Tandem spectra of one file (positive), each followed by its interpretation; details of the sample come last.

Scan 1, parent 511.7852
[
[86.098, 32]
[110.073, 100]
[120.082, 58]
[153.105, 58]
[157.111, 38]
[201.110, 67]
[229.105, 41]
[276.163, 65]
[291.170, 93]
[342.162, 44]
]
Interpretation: Not annotated. Eluted at 210 s.

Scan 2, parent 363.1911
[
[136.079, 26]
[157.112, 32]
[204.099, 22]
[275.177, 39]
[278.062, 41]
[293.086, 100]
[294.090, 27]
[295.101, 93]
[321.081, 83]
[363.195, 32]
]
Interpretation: No confident match or formula. Eluted at 208 s.

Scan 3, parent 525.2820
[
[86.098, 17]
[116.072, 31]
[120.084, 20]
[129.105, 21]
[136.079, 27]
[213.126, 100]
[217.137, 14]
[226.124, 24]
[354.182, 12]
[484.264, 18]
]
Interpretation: Small ions: 116.072 C5H10NO2+, 86.098 C5H12N+. Possible markers: 86.098 (leucine or isoleucine immonium). Eluted at 215 s.

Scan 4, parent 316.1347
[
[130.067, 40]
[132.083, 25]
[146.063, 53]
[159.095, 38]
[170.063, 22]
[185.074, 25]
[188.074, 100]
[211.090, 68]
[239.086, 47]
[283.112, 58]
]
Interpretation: Ranked ion formulas (unconfirmed): C13H22N3O4S+ 0.24. Eluted at 215 s.

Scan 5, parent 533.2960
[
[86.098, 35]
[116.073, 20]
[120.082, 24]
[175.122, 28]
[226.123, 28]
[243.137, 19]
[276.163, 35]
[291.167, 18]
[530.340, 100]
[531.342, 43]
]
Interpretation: Unknown. Eluted at 209 s.

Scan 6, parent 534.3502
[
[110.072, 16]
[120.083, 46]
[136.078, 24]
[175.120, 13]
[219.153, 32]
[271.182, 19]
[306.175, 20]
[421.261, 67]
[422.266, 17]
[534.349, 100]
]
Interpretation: Unknown. Eluted at 212 s.

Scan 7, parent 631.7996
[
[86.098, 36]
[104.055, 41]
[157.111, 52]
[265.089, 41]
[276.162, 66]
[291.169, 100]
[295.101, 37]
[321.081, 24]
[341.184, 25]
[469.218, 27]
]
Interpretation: No annotation. Eluted at 209 s.

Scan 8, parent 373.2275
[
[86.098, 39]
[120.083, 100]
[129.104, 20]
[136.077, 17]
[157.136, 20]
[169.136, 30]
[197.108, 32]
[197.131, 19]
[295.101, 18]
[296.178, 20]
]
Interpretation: Unknown. Eluted at 216 s.

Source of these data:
Source given for the study: food metagenome
MS platform: maXis
Run details: beverage category: wheat beer; material: berliner weisse beer; extract: ethanol extraction; method: C18 RP-UHPLC, positive mode, Bruker maXis Impact
Project: GFOP beverage
